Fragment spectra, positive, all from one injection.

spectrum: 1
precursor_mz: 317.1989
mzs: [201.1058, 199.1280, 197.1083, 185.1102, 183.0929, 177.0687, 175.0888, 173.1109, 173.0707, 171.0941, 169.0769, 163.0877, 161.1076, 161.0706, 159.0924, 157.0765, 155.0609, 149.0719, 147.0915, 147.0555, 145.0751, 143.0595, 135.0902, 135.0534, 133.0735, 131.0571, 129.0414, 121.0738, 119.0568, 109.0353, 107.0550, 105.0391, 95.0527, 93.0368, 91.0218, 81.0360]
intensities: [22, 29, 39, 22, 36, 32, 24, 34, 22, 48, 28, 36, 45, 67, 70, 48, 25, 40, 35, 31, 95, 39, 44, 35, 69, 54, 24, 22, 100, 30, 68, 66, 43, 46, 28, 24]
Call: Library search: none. No confident formula. Small ions: 161.1076 C10H13N2+, 157.0765 C10H9N2+, 155.0609 C10H7N2+. tR 1.3 min.

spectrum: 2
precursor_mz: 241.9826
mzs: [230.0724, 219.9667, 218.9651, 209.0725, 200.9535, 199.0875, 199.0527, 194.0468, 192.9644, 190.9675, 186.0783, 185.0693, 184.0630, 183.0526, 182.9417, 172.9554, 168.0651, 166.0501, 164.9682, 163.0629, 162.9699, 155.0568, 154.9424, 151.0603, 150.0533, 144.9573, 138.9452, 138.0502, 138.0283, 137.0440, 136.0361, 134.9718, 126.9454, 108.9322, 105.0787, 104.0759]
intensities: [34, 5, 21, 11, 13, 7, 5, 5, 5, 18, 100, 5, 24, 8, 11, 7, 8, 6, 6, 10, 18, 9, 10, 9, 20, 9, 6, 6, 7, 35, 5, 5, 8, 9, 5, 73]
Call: Reads as inorganic or metal-containing ion. This scan alone may not settle the call. tR 0.2 min.

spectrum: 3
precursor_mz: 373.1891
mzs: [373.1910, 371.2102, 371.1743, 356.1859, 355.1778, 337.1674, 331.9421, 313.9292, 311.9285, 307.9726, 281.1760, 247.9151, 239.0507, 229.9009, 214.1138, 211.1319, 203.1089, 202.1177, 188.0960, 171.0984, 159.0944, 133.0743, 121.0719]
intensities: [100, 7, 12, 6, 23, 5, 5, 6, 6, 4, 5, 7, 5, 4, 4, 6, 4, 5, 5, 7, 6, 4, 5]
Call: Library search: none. No confident formula. Losses from the precursor: H2O to 355.1778, 2 H2O to 337.1674. tR 0.6 min.

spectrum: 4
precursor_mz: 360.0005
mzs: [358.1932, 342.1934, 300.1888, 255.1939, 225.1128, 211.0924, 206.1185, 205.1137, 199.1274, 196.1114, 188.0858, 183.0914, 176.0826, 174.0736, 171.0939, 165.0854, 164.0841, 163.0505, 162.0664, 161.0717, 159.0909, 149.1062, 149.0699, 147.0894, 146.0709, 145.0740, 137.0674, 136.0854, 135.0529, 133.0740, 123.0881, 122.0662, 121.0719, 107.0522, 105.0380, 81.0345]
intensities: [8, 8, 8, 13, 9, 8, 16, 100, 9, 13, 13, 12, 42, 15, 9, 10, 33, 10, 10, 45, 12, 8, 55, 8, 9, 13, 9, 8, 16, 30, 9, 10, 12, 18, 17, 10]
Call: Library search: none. No confident formula. Small ions: 146.0709 C8H8N3+. tR 0.6 min.

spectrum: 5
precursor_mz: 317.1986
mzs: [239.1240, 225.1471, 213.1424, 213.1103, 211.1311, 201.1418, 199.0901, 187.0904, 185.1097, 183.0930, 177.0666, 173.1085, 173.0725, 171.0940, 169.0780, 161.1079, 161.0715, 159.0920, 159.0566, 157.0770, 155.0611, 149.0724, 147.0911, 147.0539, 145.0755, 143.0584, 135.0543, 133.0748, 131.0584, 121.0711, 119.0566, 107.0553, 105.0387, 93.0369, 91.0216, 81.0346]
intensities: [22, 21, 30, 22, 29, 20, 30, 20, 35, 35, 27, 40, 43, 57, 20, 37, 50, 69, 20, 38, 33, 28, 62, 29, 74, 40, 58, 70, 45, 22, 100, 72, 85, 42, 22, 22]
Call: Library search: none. No confident formula. Small ions: 161.1079 C10H13N2+, 145.0755 C9H9N2+. tR 0.6 min.

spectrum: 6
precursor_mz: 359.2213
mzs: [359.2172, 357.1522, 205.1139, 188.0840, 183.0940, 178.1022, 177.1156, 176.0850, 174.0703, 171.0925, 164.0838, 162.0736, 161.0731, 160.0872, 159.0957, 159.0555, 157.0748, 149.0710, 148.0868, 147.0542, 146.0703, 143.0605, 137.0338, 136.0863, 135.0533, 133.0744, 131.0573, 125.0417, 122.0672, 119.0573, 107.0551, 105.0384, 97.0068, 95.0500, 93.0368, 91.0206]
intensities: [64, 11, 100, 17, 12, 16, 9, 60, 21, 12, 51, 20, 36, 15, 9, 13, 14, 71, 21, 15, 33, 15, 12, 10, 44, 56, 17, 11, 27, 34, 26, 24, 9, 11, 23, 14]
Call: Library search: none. No confident formula. Small ions: 160.0872 C9H10N3+, 148.0868 C8H10N3+, 143.0605 C9H7N2+. tR 0.6 min.

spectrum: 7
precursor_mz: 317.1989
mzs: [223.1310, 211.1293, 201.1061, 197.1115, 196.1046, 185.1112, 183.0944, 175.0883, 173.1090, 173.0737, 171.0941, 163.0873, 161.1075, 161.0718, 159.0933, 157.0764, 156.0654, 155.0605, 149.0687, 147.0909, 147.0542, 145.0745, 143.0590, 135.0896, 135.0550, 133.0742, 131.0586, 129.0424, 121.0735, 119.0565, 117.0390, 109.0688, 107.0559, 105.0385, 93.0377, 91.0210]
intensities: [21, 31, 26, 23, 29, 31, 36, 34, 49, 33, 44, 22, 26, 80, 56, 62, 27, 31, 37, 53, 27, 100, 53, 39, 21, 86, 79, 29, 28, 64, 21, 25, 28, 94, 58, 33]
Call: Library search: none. No confident formula. Small ions: 161.1075 C10H13N2+, 157.0764 C10H9N2+. tR 1.9 min.

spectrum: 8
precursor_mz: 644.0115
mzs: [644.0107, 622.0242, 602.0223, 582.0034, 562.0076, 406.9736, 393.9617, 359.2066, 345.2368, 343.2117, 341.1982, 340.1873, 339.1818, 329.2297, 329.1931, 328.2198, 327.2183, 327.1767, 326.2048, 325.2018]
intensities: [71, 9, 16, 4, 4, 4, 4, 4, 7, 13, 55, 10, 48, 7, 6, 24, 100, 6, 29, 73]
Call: Reads as inorganic or metal-containing ion. This scan alone may not settle the call. tR 0.1 min.

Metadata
Organism or sample type: Sarcophyton glaucum
MS platform: maXis
Study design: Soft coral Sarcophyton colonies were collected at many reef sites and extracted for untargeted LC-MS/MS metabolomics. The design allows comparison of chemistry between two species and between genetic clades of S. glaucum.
This injection: method: C18 reverse phase, ESI positive, maXis; material: soft coral tissue, dried; extract: dichloromethane-methanol (1:1); genotype: clade F; latitude and longitude as deposited: 7.27 N, 134.53 E
Project: Sarcophyton coral samples from Palau
